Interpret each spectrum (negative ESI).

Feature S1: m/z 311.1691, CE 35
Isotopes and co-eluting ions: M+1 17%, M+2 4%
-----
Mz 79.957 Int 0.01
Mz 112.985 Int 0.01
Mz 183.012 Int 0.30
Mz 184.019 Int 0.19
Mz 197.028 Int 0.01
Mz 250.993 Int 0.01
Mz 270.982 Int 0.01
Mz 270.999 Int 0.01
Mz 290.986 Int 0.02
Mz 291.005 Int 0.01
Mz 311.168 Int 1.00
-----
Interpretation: C17H27O3S-; most likely C17H28O3S as [M-H]-. No structure assigned. (p = 1.00). Retention 9.8 min.
Structure candidates for C17H28O3S [M-H]-, most likely first: 4-undecan-2-ylbenzenesulfonic acid, CCCCCCCCCC(C)c1ccc(S(=O)(=O)O)cc1 (0.19); not listed (0.81)

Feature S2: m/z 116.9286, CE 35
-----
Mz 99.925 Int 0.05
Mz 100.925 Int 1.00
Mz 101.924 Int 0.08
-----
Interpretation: Reads as inorganic or metal-containing ion. (p = 0.80). Retention 9.8 min.

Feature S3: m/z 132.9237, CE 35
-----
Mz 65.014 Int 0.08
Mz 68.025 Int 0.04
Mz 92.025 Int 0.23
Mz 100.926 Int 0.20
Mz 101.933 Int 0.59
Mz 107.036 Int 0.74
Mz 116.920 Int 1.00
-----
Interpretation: Reads as inorganic or metal-containing ion. (p = 0.80). Retention 9.8 min.

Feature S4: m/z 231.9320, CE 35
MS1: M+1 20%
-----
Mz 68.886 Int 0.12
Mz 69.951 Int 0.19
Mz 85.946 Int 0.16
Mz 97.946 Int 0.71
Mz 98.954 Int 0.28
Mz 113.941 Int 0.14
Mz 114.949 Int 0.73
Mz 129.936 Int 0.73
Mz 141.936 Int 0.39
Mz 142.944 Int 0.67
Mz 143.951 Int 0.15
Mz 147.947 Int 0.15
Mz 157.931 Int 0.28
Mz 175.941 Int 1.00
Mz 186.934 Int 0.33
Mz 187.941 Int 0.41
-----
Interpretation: Reads as inorganic or metal-containing ion. (p = 0.80). Retention 9.8 min.

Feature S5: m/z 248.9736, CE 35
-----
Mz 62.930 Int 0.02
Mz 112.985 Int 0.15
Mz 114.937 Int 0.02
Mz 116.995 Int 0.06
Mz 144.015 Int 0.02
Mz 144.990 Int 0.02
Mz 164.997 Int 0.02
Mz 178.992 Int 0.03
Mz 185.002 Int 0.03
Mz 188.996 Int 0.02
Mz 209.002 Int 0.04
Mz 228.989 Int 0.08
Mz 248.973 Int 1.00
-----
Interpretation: Reads as inorganic or metal-containing ion. A better scan would help confirm this. (p = 0.78). Retention 9.8 min.

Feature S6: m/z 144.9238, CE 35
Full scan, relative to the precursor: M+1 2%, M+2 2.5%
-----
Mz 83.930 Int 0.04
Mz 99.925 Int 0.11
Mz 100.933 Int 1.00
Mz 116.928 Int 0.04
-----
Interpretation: Reads as inorganic or metal-containing ion. (p = 0.80). Retention 9.8 min.

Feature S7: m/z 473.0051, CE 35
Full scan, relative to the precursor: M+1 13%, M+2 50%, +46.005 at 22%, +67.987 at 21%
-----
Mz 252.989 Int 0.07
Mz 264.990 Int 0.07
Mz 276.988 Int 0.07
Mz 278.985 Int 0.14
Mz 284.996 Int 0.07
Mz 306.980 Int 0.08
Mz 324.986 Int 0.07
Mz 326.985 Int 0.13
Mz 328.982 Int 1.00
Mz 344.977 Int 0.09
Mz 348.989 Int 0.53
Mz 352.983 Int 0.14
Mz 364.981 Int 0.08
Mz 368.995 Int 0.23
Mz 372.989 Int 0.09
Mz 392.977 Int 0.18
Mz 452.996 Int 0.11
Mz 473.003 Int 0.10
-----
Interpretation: Reads as metal adduct ion. (p = 0.57). Retention 9.8 min.

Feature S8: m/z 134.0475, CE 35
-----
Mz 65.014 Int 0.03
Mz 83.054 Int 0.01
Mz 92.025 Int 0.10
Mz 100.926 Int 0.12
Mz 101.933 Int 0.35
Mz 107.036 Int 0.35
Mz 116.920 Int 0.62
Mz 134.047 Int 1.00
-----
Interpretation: Composition C5H4N5-; not identified further. Retention 9.8 min.

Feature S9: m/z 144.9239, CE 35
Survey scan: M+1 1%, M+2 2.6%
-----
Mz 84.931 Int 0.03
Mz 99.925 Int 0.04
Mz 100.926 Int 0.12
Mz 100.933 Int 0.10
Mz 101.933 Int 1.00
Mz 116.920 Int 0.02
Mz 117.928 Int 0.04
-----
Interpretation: Reads as inorganic or metal-containing ion. (p = 0.80). Retention 9.8 min.

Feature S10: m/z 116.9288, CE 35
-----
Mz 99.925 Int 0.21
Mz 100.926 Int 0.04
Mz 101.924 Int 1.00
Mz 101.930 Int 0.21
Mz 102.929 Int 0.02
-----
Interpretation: Reads as inorganic or metal-containing ion. (p = 0.80). Retention 9.9 min.

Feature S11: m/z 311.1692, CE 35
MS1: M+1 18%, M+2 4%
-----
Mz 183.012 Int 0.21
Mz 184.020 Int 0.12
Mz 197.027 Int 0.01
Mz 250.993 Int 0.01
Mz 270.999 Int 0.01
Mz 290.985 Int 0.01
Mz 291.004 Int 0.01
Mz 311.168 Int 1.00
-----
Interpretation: C17H27O3S-; most likely C17H28O3S as [M-H]-. No structure assigned. Likely class: Benzene and substituted derivatives. (p = 1.00). Retention 9.9 min.
Structure candidates for C17H28O3S [M-H]-, most likely first: 4-undecan-2-ylbenzenesulfonic acid, CCCCCCCCCC(C)c1ccc(S(=O)(=O)O)cc1 (0.19); not listed (0.81)

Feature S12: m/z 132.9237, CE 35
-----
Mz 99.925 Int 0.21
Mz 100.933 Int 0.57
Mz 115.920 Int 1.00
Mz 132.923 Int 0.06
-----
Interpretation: Reads as inorganic or metal-containing ion. (p = 0.80). Retention 9.9 min.

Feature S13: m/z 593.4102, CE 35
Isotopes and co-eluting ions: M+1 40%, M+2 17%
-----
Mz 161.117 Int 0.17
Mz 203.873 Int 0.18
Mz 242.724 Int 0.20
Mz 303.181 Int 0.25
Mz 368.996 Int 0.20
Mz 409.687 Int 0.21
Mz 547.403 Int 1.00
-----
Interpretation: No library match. Ranked ion formulas (unconfirmed): C31H63O6P2- (52% of fragment height). Retention 9.9 min.

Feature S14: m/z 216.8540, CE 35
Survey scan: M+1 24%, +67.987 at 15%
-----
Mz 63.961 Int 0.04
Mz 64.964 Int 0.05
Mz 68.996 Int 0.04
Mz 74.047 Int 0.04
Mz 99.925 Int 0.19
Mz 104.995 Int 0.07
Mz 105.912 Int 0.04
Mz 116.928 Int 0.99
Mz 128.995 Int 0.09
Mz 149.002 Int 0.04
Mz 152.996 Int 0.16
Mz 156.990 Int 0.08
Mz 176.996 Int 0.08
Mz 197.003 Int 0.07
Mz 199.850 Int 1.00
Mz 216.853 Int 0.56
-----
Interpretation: Reads as inorganic or metal-containing ion. A better scan would help confirm this. (p = 0.78). Retention 9.9 min.

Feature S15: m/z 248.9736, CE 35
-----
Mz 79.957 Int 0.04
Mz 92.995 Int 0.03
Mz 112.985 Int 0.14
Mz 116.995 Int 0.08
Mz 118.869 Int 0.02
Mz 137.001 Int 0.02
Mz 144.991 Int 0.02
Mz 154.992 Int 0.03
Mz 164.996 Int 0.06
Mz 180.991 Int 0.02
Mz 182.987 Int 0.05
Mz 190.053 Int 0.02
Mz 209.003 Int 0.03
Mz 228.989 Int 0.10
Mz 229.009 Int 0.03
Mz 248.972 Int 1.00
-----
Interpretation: Reads as inorganic or metal-containing ion. A better scan would help confirm this. (p = 0.78). Retention 9.9 min.

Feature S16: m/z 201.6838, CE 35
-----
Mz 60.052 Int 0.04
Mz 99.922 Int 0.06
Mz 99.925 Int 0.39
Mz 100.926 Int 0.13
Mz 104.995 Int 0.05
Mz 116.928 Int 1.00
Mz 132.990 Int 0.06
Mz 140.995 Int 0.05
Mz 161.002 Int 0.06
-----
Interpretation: Reads as inorganic or metal-containing ion. (p = 0.80) The spectrum may be mixed. Retention 9.9 min.

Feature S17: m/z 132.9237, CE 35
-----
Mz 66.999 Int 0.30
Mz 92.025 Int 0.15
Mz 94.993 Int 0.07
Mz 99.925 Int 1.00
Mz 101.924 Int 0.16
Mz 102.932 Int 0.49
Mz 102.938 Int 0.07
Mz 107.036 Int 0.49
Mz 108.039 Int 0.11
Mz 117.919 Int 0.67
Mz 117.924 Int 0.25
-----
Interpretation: Reads as inorganic or metal-containing ion. (p = 0.80). Retention 9.9 min.

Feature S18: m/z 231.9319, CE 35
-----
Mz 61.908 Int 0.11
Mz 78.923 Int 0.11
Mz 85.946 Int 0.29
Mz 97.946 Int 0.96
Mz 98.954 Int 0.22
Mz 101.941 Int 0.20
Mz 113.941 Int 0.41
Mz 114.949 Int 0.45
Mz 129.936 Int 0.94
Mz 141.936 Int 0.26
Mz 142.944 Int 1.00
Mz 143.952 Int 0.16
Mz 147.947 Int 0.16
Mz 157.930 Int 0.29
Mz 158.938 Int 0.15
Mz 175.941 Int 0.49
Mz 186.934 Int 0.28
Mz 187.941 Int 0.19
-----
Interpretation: Reads as inorganic or metal-containing ion. (p = 0.80). Retention 9.9 min.

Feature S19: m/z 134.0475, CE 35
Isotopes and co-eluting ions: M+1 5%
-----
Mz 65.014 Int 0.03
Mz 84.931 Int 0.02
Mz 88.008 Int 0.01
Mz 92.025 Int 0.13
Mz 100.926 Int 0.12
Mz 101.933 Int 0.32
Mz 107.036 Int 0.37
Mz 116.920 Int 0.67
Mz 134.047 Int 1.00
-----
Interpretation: Composition C5H4N5-; not identified further. Retention 9.9 min.

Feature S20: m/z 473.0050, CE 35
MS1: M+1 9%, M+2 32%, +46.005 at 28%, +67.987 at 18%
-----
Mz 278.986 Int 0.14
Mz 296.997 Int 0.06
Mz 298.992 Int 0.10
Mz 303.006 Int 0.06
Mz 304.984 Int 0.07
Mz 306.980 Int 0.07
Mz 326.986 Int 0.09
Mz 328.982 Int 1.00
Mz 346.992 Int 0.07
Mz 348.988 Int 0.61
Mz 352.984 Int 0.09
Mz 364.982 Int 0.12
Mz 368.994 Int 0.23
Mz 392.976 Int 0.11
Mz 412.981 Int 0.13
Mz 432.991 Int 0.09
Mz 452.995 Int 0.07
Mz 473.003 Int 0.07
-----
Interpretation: Reads as metal adduct ion. (p = 0.57). Retention 9.9 min.

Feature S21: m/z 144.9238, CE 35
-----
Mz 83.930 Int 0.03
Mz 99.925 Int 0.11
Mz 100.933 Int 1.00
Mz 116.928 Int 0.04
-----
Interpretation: Reads as inorganic or metal-containing ion. (p = 0.80). Retention 9.9 min.

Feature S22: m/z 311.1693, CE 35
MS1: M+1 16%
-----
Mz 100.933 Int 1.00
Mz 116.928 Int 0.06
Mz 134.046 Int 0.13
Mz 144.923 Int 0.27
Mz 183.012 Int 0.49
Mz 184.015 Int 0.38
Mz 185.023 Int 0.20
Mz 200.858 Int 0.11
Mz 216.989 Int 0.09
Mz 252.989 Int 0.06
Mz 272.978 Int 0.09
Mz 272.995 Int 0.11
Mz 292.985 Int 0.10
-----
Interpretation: Composition C17H27O3S-; not identified further. A better scan would help confirm this. Some main peaks are unassigned, so the spectrum may be mixed. Retention 9.9 min.

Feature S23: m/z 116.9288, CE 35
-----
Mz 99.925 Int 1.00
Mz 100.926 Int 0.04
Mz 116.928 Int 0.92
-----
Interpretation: Reads as inorganic or metal-containing ion. A better scan would help confirm this. (p = 0.78). Retention 9.9 min.

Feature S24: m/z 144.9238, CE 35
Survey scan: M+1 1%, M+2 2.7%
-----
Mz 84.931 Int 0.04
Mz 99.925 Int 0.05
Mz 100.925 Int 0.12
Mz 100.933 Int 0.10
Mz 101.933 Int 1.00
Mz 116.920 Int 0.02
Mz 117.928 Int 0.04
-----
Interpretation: Reads as inorganic or metal-containing ion. (p = 0.80). Retention 9.9 min.

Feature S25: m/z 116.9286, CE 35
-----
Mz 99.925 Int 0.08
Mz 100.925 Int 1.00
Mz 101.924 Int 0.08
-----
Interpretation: Reads as inorganic or metal-containing ion. (p = 0.80). Retention 9.9 min.

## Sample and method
Sample origin: Homo sapiens
Mass spectrometer: Thermo Orbitrap Fusion Lumos Tribrid
Clinical group: leukemia
Material: pre-infusion CD19 CAR-T cells
Method: reversed-phase negative mode
Sample: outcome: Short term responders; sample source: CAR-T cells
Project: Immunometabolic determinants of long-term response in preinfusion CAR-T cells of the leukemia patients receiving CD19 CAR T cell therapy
